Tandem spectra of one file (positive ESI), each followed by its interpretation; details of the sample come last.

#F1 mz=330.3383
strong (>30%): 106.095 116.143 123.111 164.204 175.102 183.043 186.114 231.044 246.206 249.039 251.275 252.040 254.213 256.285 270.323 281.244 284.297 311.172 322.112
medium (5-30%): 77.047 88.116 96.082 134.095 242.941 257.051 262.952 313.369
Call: Tentative composition C20H44NO2+. Some main peaks are unassigned, so the spectrum may be mixed. Eluted at 929 s.

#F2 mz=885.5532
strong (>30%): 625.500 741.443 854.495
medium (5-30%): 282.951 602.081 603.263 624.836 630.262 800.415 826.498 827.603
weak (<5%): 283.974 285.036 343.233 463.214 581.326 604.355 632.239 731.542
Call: Tentative composition C47H82O13P+. A better scan would help confirm this. Eluted at 930 s.

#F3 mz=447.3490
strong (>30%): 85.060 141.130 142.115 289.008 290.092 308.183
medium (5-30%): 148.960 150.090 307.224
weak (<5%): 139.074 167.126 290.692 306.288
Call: Tentative composition C28H47O4+. A better scan would help confirm this. Some main peaks are unassigned, so the spectrum may be mixed. Eluted at 931 s.

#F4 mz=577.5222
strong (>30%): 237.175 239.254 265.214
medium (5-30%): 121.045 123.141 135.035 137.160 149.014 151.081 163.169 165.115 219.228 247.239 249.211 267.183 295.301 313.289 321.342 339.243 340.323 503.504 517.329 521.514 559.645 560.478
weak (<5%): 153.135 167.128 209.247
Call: The ion is C37H69O4+. A better scan would help confirm this. Some main peaks are unassigned, so the spectrum may be mixed. Eluted at 932 s.

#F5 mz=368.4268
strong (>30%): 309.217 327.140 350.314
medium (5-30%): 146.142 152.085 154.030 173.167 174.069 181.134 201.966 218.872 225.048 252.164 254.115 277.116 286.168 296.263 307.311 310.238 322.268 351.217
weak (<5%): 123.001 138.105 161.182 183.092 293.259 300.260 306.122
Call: Tentative composition C25H54N+. Some main peaks are unassigned, so the spectrum may be mixed. Eluted at 937 s.

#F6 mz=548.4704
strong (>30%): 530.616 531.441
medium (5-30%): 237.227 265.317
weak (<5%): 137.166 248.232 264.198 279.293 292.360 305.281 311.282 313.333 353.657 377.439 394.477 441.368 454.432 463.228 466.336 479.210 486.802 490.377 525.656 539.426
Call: Tentative composition C34H62NO4+. A better scan would help confirm this. Eluted at 938 s.

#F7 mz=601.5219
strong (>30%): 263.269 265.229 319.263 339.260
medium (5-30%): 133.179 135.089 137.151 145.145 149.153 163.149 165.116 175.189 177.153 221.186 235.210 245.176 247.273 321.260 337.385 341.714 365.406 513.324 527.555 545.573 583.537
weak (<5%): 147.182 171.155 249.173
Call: Tentative composition C39H69O4+. A better scan would help confirm this. Some main peaks are unassigned, so the spectrum may be mixed. Eluted at 945 s.

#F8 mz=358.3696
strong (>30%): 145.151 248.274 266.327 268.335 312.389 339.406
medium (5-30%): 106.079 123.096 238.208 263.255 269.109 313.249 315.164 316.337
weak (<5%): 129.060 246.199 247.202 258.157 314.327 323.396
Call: Tentative composition C22H48NO2+. Eluted at 946 s.

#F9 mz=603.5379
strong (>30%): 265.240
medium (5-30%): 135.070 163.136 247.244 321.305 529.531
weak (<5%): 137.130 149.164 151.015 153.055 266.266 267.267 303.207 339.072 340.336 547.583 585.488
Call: Tentative composition C39H71O4+. Some main peaks are unassigned, so the spectrum may be mixed. Eluted at 947 s.

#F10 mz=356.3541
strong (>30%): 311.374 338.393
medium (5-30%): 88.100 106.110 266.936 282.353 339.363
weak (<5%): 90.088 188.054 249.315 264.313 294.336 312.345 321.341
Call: Tentative composition C22H46NO2+. Some main peaks are unassigned, so the spectrum may be mixed. Eluted at 949 s.

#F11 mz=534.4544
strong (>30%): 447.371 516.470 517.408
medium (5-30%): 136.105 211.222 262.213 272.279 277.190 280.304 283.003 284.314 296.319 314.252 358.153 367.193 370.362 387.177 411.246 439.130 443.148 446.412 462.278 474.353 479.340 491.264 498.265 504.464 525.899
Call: Tentative composition C33H60NO4+. Some main peaks are unassigned, so the spectrum may be mixed. Eluted at 950 s.

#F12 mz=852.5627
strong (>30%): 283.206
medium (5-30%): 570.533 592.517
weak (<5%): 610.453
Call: Tentative composition C43H83NO13P+. Eluted at 951 s.

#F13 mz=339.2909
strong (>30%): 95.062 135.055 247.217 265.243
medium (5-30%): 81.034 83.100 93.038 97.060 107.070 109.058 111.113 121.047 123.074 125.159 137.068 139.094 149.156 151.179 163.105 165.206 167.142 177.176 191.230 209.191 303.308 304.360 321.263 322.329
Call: Tentative composition C21H39O3+. A better scan would help confirm this. Some main peaks are unassigned, so the spectrum may be mixed. Eluted at 954 s.

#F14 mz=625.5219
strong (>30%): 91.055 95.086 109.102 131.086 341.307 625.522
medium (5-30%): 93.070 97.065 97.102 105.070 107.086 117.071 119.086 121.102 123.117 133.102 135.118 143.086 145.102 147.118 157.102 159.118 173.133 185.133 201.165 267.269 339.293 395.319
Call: Tentative composition C41H69O4+. Eluted at 954 s.
Fragment ions: 625.522: C41H69O4+ (precursor); 395.319: C24H43O4+; 341.307: C21H41O3+; 267.269: C18H35O+; 201.165: C15H21+; 185.133: C14H17+; 173.133: C13H17+; 159.118: C12H15+; 157.102: C12H13+; 147.118: C11H15+; 145.102: C11H13+; 143.086: C11H11+; 135.118: C10H15+; 133.102: C10H13+; 131.086: C10H11+; 123.117: C9H15+; 121.102: C9H13+; 119.086: C9H11+; 117.071: C9H9+; 109.102: C8H13+; 107.086: C8H11+; 105.070: C8H9+; 97.102: C7H13+; 97.065: C6H9O+; 95.086: C7H11+; 93.070: C7H9+; 91.055: C7H7+

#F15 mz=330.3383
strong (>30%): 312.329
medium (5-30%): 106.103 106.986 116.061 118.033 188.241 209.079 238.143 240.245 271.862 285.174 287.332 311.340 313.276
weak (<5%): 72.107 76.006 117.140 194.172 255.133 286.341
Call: The ion is C20H44NO2+. Eluted at 959 s.

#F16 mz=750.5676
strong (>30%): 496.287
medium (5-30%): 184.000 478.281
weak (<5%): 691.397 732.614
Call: Tentative composition C40H81NO9P+. A better scan would help confirm this. Some main peaks are unassigned, so the spectrum may be mixed. Eluted at 959 s.

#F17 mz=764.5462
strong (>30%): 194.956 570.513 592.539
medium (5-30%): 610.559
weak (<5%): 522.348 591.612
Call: Probably PS 34:0, C40H78NO10P, as [M+H]+. Eluted at 975 s.
Fragment ions: 570.513: C34H68NO5+

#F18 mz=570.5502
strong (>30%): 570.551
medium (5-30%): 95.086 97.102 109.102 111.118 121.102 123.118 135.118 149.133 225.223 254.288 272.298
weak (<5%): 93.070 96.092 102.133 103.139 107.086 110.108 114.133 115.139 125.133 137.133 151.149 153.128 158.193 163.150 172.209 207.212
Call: Low-mass fragments fit 163.150 C12H19+, 153.128 C10H17O+, 151.149 C11H19+, 149.133 C11H17+, 137.133 C10H17+, 135.118 C10H15+, 125.133 C9H17+, 123.118 C9H15+, 121.102 C9H13+, 111.118 C8H15+, 109.102 C8H13+, 107.086 C8H11+, 97.102 C7H13+, 95.086 C7H11+, 93.070 C7H9+. No confident formula. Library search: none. Eluted at 976 s.

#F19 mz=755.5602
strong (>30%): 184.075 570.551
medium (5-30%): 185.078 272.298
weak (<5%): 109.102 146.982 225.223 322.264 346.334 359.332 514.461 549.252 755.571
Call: Tentative formulas, best first: C45H75N2O7+ (score 0.17, explains 65%). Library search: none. Eluted at 980 s.

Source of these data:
Source: Homo sapiens
Mass spectrometer: LTQ Orbitrap Velos
This injection: time: 48 h; material: cells; treatment: viral protein NSP5 plasmid; strain: HEK293T
Title: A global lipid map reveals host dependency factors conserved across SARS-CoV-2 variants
